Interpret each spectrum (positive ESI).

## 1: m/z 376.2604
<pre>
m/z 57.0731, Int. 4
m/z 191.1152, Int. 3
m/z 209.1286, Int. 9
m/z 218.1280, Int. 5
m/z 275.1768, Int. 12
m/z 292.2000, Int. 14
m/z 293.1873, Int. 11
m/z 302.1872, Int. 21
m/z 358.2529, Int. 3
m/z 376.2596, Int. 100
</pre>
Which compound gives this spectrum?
[M+H]+ of C21H33N3O3; best candidate, uncertain: CC(C)(C)C(=O)Nc1cc(NC(=O)C(C)(C)C)cc(NC(=O)C(C)(C)C)c1. Class: Benzene and substituted derivatives. Elutes at 25.1 min.
Assigned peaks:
209.1286 = C11H17N2O2+
218.1280 = C12H16N3O+
275.1768 = C16H23N2O2+
293.1873 = C16H25N2O3+ (C5H9N lost)
302.1872 = C17H24N3O2+ (C4H10O lost)
376.2596 = C21H34N3O3+ (precursor)
Structure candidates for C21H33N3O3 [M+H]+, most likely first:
0.69 CC(C)(C)C(=O)Nc1cc(NC(=O)C(C)(C)C)cc(NC(=O)C(C)(C)C)c1
0.31 none of these

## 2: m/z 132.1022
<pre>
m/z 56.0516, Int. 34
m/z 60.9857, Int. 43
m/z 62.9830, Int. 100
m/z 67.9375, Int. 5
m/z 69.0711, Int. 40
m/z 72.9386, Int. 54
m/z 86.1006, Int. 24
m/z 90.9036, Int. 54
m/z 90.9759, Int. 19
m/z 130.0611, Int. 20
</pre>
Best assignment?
Ion formula C6H14NO2+; adduct and structure open. Some main peaks are unassigned, so the spectrum may be mixed. Elutes at 25.1 min.

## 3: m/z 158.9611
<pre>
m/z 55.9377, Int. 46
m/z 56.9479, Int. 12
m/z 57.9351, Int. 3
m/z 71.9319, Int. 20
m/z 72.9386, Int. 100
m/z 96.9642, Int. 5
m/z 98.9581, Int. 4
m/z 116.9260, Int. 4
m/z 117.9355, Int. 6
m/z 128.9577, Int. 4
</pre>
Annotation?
Reads as inorganic or metal-containing ion. Elutes at 25.1 min.

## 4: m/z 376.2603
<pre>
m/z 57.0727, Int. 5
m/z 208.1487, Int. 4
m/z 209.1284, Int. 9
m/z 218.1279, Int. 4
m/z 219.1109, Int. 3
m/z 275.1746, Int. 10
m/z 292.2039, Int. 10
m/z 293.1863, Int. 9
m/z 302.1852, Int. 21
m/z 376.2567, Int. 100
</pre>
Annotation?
Tentative formulas, best first: C21H34N3O3+, score 0.70. Top candidate: [M+H]+ of C21H33N3O3. Assuming C21H34N3O3+: fragment formulas: 302.1852 C17H24N3O2+, 293.1863 C16H25N2O3+, 292.2039 C16H26N3O2+, 275.1746 C16H23N2O2+, 218.1279 C12H16N3O+, 209.1284 C11H17N2O2+. Elutes at 25.1 min.

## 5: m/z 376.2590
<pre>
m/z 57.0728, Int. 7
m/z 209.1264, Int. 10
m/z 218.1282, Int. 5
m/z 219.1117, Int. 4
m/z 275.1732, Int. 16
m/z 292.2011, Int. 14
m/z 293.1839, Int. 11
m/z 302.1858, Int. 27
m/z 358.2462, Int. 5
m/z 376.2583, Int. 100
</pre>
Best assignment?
Ion formula C21H34N3O3+; adduct and structure open. A better scan would help confirm this. Elutes at 25.1 min.

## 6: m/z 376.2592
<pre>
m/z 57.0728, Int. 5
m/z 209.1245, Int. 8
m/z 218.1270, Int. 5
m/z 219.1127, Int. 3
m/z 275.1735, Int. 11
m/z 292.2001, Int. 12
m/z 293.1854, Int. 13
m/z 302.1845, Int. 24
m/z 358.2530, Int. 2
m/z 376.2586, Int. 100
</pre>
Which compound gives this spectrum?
Ion formula C21H34N3O3+; adduct and structure open. A better scan would help confirm this. Elutes at 25.1 min.

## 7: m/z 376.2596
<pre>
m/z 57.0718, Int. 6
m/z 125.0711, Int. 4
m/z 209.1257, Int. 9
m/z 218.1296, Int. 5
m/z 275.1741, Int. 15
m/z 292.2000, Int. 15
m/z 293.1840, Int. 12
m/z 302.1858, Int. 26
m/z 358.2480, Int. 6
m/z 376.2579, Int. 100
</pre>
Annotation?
Ion formula C21H34N3O3+; adduct and structure open. A better scan would help confirm this. Elutes at 25.1 min.

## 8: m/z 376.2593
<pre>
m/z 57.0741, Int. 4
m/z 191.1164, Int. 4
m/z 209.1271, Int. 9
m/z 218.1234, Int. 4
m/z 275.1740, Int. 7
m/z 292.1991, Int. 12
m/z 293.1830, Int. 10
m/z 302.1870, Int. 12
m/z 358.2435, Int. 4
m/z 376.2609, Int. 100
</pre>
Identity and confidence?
Ion formula C21H34N3O3+; adduct and structure open. A better scan would help confirm this. Elutes at 25.2 min.

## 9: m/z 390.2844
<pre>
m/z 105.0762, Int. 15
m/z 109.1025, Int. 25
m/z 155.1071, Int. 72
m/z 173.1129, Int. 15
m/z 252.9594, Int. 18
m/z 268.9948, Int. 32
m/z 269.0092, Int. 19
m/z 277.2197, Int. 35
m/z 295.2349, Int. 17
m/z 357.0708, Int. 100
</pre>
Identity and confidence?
By mass alone: 109.1025 C8H13+. Elutes at 25.2 min.

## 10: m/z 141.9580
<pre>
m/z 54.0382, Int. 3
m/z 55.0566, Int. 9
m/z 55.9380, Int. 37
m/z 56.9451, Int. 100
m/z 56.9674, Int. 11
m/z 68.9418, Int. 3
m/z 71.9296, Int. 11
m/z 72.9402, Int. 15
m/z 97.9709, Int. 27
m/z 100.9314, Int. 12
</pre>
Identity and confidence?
Reads as inorganic or metal-containing ion. Elutes at 25.2 min.

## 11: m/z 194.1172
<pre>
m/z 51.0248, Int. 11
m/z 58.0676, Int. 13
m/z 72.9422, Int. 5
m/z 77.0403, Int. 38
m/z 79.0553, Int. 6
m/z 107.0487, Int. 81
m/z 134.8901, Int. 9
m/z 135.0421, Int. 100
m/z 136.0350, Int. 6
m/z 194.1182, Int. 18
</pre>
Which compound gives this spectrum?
Ion formula C11H16NO2+; adduct and structure open. A better scan would help confirm this. Some main peaks are unassigned, so the spectrum may be mixed. Elutes at 25.2 min.

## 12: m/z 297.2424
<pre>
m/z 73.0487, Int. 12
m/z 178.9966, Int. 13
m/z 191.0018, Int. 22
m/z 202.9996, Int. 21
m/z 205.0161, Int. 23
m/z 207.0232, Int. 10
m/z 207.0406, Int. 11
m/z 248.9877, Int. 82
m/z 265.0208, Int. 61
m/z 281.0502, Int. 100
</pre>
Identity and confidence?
Reads as siloxane background ion. Elutes at 25.2 min.

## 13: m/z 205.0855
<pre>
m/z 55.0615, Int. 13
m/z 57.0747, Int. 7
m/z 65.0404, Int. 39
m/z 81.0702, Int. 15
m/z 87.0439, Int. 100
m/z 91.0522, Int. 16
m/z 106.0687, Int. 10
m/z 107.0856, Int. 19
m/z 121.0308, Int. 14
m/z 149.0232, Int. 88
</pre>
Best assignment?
C12H13O3+; most likely C12H12O3 as [M+H]+. No structure assigned. A better scan would help confirm this. Elutes at 25.2 min.
Assigned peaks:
81.0702 = C6H9+
87.0439 = C4H7O2+
107.0856 = C8H11+ (C4H2O3 lost)
149.0232 = C8H5O3+ (C4H8 lost)

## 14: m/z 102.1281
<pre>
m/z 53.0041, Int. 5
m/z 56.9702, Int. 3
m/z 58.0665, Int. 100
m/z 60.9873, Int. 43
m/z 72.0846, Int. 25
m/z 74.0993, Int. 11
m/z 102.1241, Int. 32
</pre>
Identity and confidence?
Ion formula C6H16N+; adduct and structure open. A better scan would help confirm this. Elutes at 25.3 min.

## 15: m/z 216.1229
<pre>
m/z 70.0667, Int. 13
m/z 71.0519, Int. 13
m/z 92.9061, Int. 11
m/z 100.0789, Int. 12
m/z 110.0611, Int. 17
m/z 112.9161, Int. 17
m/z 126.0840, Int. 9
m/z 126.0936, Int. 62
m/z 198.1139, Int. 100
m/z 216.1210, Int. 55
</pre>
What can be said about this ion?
Neutral losses: H2O to 198.1139. By mass alone: 110.0611 C6H8NO+. Elutes at 25.3 min.

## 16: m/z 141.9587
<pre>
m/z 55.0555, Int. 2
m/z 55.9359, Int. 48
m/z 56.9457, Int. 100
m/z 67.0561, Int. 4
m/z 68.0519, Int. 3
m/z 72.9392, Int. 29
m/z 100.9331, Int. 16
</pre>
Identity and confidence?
Reads as inorganic or metal-containing ion. Elutes at 25.3 min.

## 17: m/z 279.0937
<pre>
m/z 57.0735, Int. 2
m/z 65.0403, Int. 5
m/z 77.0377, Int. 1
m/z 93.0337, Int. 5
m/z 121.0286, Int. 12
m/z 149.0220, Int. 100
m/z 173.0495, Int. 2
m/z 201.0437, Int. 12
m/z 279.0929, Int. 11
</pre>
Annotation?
Ion formula C18H16OP+; adduct and structure open. Some main peaks are unassigned, so the spectrum may be mixed. Elutes at 25.3 min.

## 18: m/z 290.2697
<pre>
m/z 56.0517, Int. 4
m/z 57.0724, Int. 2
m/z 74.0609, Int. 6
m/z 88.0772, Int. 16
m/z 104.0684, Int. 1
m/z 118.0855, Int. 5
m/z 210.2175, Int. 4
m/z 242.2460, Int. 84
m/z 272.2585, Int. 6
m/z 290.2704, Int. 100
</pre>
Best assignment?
Ion formula C16H36NO3+; adduct and structure open. A better scan would help confirm this. Elutes at 25.3 min.

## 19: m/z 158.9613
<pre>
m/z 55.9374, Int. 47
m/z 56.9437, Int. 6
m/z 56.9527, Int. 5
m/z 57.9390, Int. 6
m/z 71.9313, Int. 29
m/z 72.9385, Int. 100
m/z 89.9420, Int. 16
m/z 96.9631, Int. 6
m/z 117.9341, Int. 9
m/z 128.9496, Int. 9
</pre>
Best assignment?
Reads as inorganic or metal-containing ion. Elutes at 25.3 min.

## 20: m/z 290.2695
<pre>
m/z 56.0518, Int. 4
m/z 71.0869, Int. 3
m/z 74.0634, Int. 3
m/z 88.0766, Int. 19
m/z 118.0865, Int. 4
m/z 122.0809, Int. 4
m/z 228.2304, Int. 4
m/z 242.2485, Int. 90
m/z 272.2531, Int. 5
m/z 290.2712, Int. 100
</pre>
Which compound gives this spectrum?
C16H36NO3+; most likely C16H35NO3 as [M+H]+. No structure assigned. Class: Organonitrogen compounds. Elutes at 25.3 min.
Assigned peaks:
88.0766 = C4H10NO+
118.0865 = C5H12NO2+
122.0809 = C4H12NO3+
242.2485 = C15H32NO+ (CH4O2 lost)
290.2712 = C16H36NO3+ (precursor)
Structure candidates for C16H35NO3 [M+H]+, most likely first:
0.49 N,N-bis(2-hydroxyethyl)dodecan-1-amine oxide, CCCCCCCCCCCC[N+]([O-])(CCO)CCO
0.51 none of these

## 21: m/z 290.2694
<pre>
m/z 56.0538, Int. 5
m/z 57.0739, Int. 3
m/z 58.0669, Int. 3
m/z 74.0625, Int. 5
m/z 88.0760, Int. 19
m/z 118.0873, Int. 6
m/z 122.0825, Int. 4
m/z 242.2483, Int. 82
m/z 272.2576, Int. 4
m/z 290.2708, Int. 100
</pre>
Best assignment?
C16H36NO3+; most likely C16H35NO3 as [M+H]+. No structure assigned. Class: Organonitrogen compounds. Elutes at 25.3 min.
Assigned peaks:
88.0760 = C4H10NO+
118.0873 = C5H12NO2+
122.0825 = C4H12NO3+
242.2483 = C15H32NO+ (CH4O2 lost)
272.2576 = C16H34NO2+ (H2O lost)
290.2708 = C16H36NO3+ (precursor)
Structure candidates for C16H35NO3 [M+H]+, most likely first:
0.49 N,N-bis(2-hydroxyethyl)dodecan-1-amine oxide, CCCCCCCCCCCC[N+]([O-])(CCO)CCO
0.51 none of these

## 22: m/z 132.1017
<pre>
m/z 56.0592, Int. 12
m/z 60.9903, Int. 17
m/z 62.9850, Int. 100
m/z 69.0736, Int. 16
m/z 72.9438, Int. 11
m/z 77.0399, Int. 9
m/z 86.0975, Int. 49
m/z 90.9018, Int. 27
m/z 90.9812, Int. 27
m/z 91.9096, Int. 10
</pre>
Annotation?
C6H14NO2+; most likely C6H13NO2 as [M+H]+. No structure assigned. Some main peaks are unassigned, so the spectrum may be mixed. Elutes at 25.3 min.

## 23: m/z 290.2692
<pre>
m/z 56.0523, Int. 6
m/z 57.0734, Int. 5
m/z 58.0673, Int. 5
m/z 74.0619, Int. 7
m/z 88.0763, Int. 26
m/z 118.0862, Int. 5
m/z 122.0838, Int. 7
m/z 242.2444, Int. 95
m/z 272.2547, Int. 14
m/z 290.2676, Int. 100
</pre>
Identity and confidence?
Ion formula probably C16H36NO3+. A better scan would help confirm this. Elutes at 25.4 min.

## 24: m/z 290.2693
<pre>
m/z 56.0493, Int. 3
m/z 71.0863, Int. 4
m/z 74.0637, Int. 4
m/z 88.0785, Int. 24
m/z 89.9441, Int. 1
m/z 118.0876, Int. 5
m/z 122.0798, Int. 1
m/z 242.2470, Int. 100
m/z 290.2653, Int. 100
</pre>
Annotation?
Tentative formulas, best first: C16H36NO3+, score 0.58. Assuming C16H36NO3+: peaks explained: 242.2470 C15H32NO+, 118.0876 C5H12NO2+. Elutes at 25.4 min.

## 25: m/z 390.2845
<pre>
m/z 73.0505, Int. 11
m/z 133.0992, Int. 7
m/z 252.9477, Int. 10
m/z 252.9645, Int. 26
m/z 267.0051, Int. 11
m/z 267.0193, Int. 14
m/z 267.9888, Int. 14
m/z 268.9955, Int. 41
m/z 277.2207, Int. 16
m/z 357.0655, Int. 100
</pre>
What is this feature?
Ion formula probably C20H40NO6+. A better scan would help confirm this. Some main peaks are unassigned, so the spectrum may be mixed. Elutes at 25.4 min.

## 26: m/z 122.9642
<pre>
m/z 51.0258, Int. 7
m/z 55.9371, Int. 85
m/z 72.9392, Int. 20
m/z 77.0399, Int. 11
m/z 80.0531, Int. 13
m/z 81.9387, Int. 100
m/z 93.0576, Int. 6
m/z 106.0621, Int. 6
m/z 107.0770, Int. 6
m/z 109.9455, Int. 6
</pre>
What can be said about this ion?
Reads as inorganic or metal-containing ion. Elutes at 25.4 min.

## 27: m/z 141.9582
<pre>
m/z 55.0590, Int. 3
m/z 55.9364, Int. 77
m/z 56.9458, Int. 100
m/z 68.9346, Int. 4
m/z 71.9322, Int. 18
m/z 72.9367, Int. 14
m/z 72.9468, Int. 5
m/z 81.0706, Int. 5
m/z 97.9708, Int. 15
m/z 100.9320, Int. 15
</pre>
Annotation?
Reads as inorganic or metal-containing ion. Elutes at 25.4 min.

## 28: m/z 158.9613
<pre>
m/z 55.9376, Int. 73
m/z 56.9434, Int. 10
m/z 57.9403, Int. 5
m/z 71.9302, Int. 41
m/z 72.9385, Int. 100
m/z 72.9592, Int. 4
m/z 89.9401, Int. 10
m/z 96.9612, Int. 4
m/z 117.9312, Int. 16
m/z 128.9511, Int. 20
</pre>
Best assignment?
Reads as inorganic or metal-containing ion. Elutes at 25.4 min.

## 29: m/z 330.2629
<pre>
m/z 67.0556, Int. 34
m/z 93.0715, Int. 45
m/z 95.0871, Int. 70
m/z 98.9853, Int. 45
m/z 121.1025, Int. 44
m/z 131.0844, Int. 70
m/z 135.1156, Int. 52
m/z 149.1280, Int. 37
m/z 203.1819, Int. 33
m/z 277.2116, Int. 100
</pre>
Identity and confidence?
Ion formula probably C18H36NO4+. A better scan would help confirm this. Some main peaks are unassigned, so the spectrum may be mixed. Elutes at 25.4 min.

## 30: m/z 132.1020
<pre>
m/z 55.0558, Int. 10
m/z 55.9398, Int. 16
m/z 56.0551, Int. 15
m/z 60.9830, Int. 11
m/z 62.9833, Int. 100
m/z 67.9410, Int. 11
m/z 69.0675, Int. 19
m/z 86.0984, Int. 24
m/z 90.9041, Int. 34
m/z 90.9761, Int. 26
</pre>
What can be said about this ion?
Ion formula C6H14NO2+; adduct and structure open. Some main peaks are unassigned, so the spectrum may be mixed. Elutes at 25.4 min.

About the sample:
Source given for the study: vinegar
Acquired on: Agilent 5977B,  TripleTOF5600
Material: commercial vinegar
Dataset: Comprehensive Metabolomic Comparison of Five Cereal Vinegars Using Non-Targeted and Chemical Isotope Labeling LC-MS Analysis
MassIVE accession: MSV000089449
